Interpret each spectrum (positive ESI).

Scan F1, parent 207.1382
strong (>30%): 117.055 207.137 [C13H19O2+ precursor] 189.127 [C13H17O+] 149.096 [C10H13O+] 135.080 [C9H11O+] 107.086 [C8H11+] 99.044 [C5H7O2+]
medium (5-30%): 147.117 [C11H15+] 119.086 [C9H11+] 164.071
Assignment: Ion C13H19O2+, likely [M+H]+ of C13H18O2; structure open. Confidence 0.72. RT = 4.3 min

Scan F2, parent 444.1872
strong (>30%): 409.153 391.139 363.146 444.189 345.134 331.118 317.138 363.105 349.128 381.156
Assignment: No confident match or formula. RT = 4.3 min

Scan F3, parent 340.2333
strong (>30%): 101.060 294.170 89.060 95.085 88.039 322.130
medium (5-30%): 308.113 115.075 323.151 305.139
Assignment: Best ion formula, uncertain: C15H34NO7+. A better scan would help confirm this. RT = 4.5 min

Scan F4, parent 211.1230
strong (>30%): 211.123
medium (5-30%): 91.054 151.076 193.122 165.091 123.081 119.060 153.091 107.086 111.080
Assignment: Fragments with one fitting formula: 119.060 C7H7N2+, 107.086 C8H11+, 91.054 C7H7+. Commonly read as 91.054 (benzyl or tropylium), though other structures fit. RT = 4.6 min

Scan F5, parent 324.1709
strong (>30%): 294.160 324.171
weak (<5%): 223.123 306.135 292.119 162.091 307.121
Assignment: Losses from the precursor: CH2O to 294.160. Candidate ion formulas, none certain: C19H22N3O2+ (score 0.93, explains 52%). If right, neutral C19H21N3O2, [M+H]+. Assuming C19H22N3O2+: fragment formulas: 294.160 C18H20N3O+, 223.123 C15H15N2+. RT = 4.8 min

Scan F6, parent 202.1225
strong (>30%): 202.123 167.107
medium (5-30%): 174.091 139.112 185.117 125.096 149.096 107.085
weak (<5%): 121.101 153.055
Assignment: Ion formula C13H16NO+; adduct and structure open. RT = 4.8 min

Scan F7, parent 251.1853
strong (>30%): 117.091 [C6H13O2+] 111.044 [C6H7O2+]
medium (5-30%): 251.183 [C12H27O5+ precursor] 115.075 [C6H11O2+] 219.113 175.133 [C9H19O3+] 189.102 129.055 [C6H9O3+] 157.075 99.080 [C6H11O+]
Assignment: Ion C12H27O5+, likely [M+H]+ of C12H26O5; structure open. Class: Organooxygen compounds. A better scan would help confirm this. Confidence 0.92. RT = 4.8 min.
Possible structures for C12H26O5 [M+H]+ (probability): CC(O)COCC(C)OC(C)COCC(C)O 0.26 | Tetrapropylene glycol, CC(O)COC(C)COC(C)COC(C)CO 0.16 | CC(O)COC(C)COCC(C)OCC(C)O 0.15 | 1-[2-[2-(2-hydroxypropoxy)propoxy]propoxy]propan-2-ol, CC(O)COCC(C)OCC(C)OCC(C)O 0.08 | 3-[3-[3-(3-hydroxypropoxy)propoxy]propoxy]propan-1-ol, OCCCOCCCOCCCOCCCO 0.08 | not listed 0.27

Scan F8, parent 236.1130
strong (>30%): 159.065 [C7H11O4+]
medium (5-30%): 101.060 [C5H9O2+] 102.063
weak (<5%): 117.055 [C5H9O3+] 201.112 111.044
Assignment: [M+NH4]+ of C9H14O6, probably triacetin, CC(=O)OCC(COC(C)=O)OC(C)=O. Confidence 0.73. RT = 5.0 min.
Possible structures for C9H14O6 [M+NH4]+ (probability): triacetin, CC(=O)OCC(COC(C)=O)OC(C)=O 0.73 | 1,1-diacetyloxypropan-2-yl acetate, CC(=O)OC(C)C(OC(C)=O)OC(C)=O 0.06 | not listed 0.21

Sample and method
Source given for the study: environmental samples
Instrument: Q Exactive
Preparation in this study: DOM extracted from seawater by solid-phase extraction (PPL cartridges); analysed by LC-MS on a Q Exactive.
This injection: method: Q Exactive LC-MS; setting: coral reef; extract: solid-phase extraction (PPL); material: coral reef seawater dissolved organic matter
Project: DOM - Curacao Coral Reef
